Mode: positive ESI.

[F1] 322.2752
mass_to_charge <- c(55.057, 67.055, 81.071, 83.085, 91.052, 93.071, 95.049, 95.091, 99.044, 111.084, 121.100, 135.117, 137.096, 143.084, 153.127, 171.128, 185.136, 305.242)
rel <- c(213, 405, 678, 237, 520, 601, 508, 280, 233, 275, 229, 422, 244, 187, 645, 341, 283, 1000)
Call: Ion formula C20H36NO2+; adduct and structure open. tR 6.6 min.
Peaks: 153.127 C10H17O+ loss of C10H19NO; 143.084 C11H11+ loss of C9H25NO2; 137.096 C9H13O+ loss of C11H23NO; 135.117 C10H15+ loss of C10H21NO2; 121.100 C9H13+; 99.044 C5H7O2+; 95.049 C6H7O+; 93.071 C7H9+; 83.085 C6H11+; 81.071 C6H9+; 67.055 C5H7+

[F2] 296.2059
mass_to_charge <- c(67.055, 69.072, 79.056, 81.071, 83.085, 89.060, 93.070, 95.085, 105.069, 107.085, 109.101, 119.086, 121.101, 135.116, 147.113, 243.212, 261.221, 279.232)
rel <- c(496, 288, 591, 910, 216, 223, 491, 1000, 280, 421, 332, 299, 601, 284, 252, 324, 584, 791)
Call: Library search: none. Formula: undetermined. Fragments with one fitting formula: 119.086 C9H11+, 93.070 C7H9+, 89.060 C4H9O2+, 83.085 C6H11+, 81.071 C6H9+, 69.072 C5H9+, 67.055 C5H7+. tR 6.6 min.

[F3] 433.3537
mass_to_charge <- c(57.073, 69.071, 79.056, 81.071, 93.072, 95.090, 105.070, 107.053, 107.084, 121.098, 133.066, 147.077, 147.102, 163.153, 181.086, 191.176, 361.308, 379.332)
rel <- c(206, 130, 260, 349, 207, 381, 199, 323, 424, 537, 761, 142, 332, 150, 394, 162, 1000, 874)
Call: Best ion formula, uncertain: C24H49O6+. A better scan would help confirm this. tR 6.6 min.
Peaks: 361.308 C24H41O2+ loss of H8O4; 181.086 C10H13O3+; 147.102 C7H15O3+; 133.066 C9H9O+; 107.084 C8H11+; 105.070 C8H9+; 93.072 C7H9+; 81.071 C6H9+; 69.071 C5H9+
Ranked candidates for C24H48O6 [M+H]+: Tetrasclerol F, CCCCCCCCCC(O)C(O)CCC(O)C(O)CCCCCCCCC(=O)O: 14%; [1,2,2,3,3-pentakis(hydroxymethyl)cyclooctadecyl]methanol, OCC1(CO)CCCCCCCCCCCCCCCC(CO)(CO)C1(CO)CO: 3%; other: 83%

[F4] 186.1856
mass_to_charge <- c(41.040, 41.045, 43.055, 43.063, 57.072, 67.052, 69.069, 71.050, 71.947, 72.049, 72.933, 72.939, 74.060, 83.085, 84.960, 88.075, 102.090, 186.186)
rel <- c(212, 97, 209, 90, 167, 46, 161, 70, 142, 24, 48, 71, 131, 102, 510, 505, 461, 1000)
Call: Ion formula C11H24NO+; adduct and structure open. tR 6.6 min.
Peaks: 186.186 C11H24NO+ (precursor); 102.090 C5H12NO+ loss of C6H12; 88.075 C4H10NO+ loss of C7H14; 83.085 C6H11+ loss of C5H13NO; 74.060 C3H8NO+ loss of C8H16; 71.050 C4H7O+ loss of C7H17N; 69.069 C5H9+ loss of C6H15NO; 43.055 C3H7+ loss of C8H17NO; 41.040 C3H5+ loss of C8H19NO

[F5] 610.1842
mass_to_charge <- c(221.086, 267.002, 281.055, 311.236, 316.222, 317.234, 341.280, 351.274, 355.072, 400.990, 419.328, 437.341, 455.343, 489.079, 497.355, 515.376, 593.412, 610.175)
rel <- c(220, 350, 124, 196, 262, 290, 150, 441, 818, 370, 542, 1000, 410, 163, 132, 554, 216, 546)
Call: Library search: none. Formula: undetermined. tR 6.6 min.

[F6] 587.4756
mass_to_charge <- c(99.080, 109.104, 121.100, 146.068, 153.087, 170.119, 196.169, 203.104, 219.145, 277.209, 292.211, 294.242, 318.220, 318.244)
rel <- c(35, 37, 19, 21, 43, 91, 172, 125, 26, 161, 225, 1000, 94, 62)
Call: Tentatively the lipid FA 18:3;O amide (C18H31NO2, [2M+H]+). Another ion of the same compound would help confirm this. tR 6.6 min.
Peaks: 318.244 C20H32NO2+; 318.220 C23H28N+; 294.242 C18H32NO2+; 277.209 C13H29N2O4+; 203.104 C8H15N2O4+; 196.169 C12H22NO+; 170.119 C9H16NO2+; 153.087 C4H13N2O4+

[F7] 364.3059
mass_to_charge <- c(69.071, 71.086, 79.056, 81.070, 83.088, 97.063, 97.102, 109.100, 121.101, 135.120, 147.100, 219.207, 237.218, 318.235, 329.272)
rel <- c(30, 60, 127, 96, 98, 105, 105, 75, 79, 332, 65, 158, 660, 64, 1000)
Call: Best ion formula, uncertain: C19H42NO5+. A better scan would help confirm this. tR 6.6 min.

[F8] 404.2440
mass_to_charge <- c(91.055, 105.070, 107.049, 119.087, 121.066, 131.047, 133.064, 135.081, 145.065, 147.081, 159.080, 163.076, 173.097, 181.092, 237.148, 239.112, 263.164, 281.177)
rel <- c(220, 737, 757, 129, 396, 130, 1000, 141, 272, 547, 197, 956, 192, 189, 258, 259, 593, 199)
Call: Likely formula C23H33NO5 ([M+H]+, ion C23H34NO5+). tR 6.6 min.
Peaks: 263.164 C16H23O3+ loss of C7H11NO2; 237.148 C14H21O3+ loss of C9H13NO2; 173.097 C12H13O+; 163.076 C10H11O2+; 159.080 C11H11O+; 147.081 C10H11O+; 145.065 C10H9O+; 135.081 C9H11O+; 133.064 C9H9O+; 121.066 C8H9O+; 119.087 C9H11+; 107.049 C7H7O+; 105.070 C8H9+; 91.055 C7H7+

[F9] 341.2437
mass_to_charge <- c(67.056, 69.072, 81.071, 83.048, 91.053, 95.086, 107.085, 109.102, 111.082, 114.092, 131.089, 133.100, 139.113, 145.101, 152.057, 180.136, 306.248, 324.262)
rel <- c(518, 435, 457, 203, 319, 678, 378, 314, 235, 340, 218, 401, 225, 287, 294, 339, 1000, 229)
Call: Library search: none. Formula: undetermined. Fragments with one fitting formula: 139.113 C9H15O+, 109.102 C8H13+, 95.086 C7H11+, 81.071 C6H9+. tR 6.6 min.

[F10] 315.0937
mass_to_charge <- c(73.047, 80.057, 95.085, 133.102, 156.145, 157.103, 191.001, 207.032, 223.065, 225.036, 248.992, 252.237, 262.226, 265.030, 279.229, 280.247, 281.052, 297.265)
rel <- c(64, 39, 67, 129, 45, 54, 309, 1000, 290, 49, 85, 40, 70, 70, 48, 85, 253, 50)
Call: Likely siloxane background ion. tR 6.6 min.

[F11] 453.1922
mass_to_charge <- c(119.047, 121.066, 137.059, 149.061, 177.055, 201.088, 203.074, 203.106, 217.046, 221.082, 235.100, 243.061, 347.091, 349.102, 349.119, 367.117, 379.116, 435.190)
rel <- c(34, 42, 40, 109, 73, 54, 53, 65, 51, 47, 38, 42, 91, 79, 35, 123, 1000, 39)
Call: Likely formula C26H28O7 ([M+H]+, ion C26H29O7+). tR 6.6 min.
Peaks: 379.116 C22H19O6+ loss of C4H10O; 367.117 C21H19O6+ loss of C5H10O; 221.082 C12H13O4+; 203.106 C13H15O2+; 177.055 C10H9O3+; 137.059 C8H9O2+; 121.066 C8H9O+

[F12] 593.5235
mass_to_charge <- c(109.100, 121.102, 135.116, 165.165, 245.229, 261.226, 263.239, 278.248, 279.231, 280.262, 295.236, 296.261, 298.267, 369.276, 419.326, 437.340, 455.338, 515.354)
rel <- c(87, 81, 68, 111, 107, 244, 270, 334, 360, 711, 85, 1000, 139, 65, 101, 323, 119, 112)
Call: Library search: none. Tentative formulas, best first: C36H69N2O4+, score 0.44. Fragments with one fitting formula: 165.165 C12H21+, 121.102 C9H13+. tR 6.6 min.

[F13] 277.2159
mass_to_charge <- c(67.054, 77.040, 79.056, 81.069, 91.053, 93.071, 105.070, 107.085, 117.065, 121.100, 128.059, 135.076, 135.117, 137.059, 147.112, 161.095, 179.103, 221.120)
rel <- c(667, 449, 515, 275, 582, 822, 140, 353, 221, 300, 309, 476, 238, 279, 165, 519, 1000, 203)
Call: Ion formula C18H29O2+; adduct and structure open. tR 6.6 min.
Peaks: 161.095 C11H13O+ loss of C7H16O; 137.059 C8H9O2+ loss of C10H20; 135.117 C10H15+ loss of C8H14O2; 121.100 C9H13+ loss of C9H16O2; 107.085 C8H11+ loss of C10H18O2; 105.070 C8H9+ loss of C10H20O2; 93.071 C7H9+ loss of C11H20O2; 91.053 C7H7+ loss of C11H22O2; 81.069 C6H9+ loss of C12H20O2; 77.040 C6H5+; 67.054 C5H7+

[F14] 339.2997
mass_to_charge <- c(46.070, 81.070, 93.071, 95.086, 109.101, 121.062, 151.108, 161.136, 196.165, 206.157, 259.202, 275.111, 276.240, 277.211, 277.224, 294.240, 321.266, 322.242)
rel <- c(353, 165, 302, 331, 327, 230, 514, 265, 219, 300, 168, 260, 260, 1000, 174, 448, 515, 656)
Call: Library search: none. Formula: undetermined. Precursor loses C2H7N to 294.240. Fragments with one fitting formula: 93.071 C7H9+. tR 6.6 min.

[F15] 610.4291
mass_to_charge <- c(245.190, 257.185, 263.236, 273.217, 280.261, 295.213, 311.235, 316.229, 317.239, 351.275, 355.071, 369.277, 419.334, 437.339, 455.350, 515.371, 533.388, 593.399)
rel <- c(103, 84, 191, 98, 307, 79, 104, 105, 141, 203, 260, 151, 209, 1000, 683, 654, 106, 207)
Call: Best ion formula, uncertain: C34H60NO8+. tR 6.6 min.
Peaks: 593.399 C34H57O8+ loss of NH3; 533.388 C32H53O6+ loss of C2H7NO2; 515.371 C32H51O5+ loss of C2H9NO3; 419.334 C23H47O6+ loss of C11H13NO2; 351.275 C18H39O6+; 316.229 C20H30NO2+; 311.235 C22H31O+; 295.213 C14H31O6+; 280.261 C18H34NO+; 263.236 C18H31O+; 245.190 C17H25O+

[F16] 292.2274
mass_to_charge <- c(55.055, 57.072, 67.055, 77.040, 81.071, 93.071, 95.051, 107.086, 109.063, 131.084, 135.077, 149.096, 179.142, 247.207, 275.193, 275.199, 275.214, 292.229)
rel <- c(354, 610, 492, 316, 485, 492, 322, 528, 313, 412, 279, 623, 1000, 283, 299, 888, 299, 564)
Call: Likely formula C18H29NO2 ([M+H]+, ion C18H30NO2+). tR 6.6 min.
Peaks: 292.229 C18H30NO2+ (precursor); 275.199 C18H27O2+ loss of NH3; 247.207 C17H27O+ loss of CH3NO; 179.142 C12H19O+ loss of C6H11NO; 149.096 C10H13O+ loss of C8H17NO; 131.084 C10H11+ loss of C8H19NO2; 109.063 C7H9O+ loss of C11H21NO; 107.086 C8H11+ loss of C10H19NO2; 95.051 C6H7O+ loss of C12H23NO; 93.071 C7H9+ loss of C11H21NO2; 81.071 C6H9+; 77.040 C6H5+; 67.055 C5H7+; 55.055 C4H7+

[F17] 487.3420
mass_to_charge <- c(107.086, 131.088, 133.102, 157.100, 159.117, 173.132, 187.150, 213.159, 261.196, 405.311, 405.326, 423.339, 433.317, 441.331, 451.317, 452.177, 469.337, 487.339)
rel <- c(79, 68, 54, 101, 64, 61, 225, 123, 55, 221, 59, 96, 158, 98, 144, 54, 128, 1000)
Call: Ion formula C30H47O5+; adduct and structure open. tR 6.6 min.

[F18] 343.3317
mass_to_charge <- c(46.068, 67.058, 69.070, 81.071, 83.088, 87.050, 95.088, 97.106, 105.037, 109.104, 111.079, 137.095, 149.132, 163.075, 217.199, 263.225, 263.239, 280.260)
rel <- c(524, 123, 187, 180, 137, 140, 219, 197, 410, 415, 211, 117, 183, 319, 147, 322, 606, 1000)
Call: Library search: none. Formula: undetermined. Fragments with one fitting formula: 81.071 C6H9+, 69.070 C5H9+. tR 6.6 min.

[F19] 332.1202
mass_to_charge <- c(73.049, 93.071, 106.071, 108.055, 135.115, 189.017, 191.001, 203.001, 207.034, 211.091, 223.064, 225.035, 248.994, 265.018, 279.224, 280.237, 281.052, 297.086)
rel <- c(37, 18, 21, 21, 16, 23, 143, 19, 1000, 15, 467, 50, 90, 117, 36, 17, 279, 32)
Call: Likely siloxane background ion. tR 6.6 min.

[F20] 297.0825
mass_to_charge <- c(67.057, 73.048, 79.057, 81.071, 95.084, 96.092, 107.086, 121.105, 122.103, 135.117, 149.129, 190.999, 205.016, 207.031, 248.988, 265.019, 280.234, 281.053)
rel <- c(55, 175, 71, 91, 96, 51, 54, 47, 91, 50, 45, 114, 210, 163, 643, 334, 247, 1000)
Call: Likely siloxane background ion. tR 6.6 min.

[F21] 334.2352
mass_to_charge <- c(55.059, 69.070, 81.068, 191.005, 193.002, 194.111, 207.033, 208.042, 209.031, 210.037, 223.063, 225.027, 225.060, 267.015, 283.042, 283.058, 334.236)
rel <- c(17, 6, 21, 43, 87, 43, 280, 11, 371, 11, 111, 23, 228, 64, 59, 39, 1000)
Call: Ion formula C18H33NNaO3+; adduct and structure open. Another ion of the same compound would help confirm this. tR 6.6 min.

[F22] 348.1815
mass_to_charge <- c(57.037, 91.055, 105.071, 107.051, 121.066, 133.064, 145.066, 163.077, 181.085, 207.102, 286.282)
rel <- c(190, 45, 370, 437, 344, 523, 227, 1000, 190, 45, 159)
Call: Likely formula C19H22O5 ([M+NH4]+, ion C19H26NO5+). tR 6.6 min.
Peaks: 207.102 C12H15O3+ loss of C7H11NO2; 181.085 C10H13O3+ loss of C9H13NO2; 163.077 C10H11O2+ loss of C9H15NO3; 145.066 C10H9O+; 133.064 C9H9O+; 121.066 C8H9O+; 105.071 C8H9+; 91.055 C7H7+
Ranked candidates for C19H22O5 [M+NH4]+: OCC(O)COc1ccc(Cc2ccc(OCC3CO3)cc2)cc1: 9%; OCC(O)COc1ccccc1Cc1ccccc1OCC1CO1: 6%; OCC(O)COc1ccccc1Cc1ccc(OCC2CO2)cc1: 5%; other: 80%

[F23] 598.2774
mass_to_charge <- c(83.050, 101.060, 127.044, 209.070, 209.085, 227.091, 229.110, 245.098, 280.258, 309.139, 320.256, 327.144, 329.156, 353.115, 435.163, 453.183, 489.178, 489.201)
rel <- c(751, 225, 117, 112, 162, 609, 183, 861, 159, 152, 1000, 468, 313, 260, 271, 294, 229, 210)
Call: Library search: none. Tentative formulas, best first: C36H40NO7+, score 0.13. tR 6.6 min.

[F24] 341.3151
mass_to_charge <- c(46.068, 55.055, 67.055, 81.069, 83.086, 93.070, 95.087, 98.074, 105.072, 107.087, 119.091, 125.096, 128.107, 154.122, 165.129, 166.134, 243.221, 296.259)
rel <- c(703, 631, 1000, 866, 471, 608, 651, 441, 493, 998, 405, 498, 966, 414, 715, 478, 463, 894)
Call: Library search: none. Tentative formulas, best first: C20H41N2O2+, score 0.34. Precursor loses C2H7N to 296.259. Fragments with one fitting formula: 107.087 C8H11+, 95.087 C7H11+, 93.070 C7H9+, 83.086 C6H11+, 67.055 C5H7+, 55.055 C4H7+. tR 6.7 min.

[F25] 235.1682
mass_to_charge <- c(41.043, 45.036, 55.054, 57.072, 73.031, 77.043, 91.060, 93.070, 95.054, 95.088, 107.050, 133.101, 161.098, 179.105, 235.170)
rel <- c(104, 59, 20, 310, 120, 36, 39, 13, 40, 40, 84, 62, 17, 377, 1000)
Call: Ion formula C15H23O2+; adduct and structure open. A better scan would help confirm this. tR 6.7 min.

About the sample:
Source given for the study: unidentified soil organisms
Acquired on: TripleTOF 5600
Material: soil
Method: positive mode, TripleTOF 5600
Data set: Nitrogen deposition soil samples
Tags: untargeted soil metabolomics
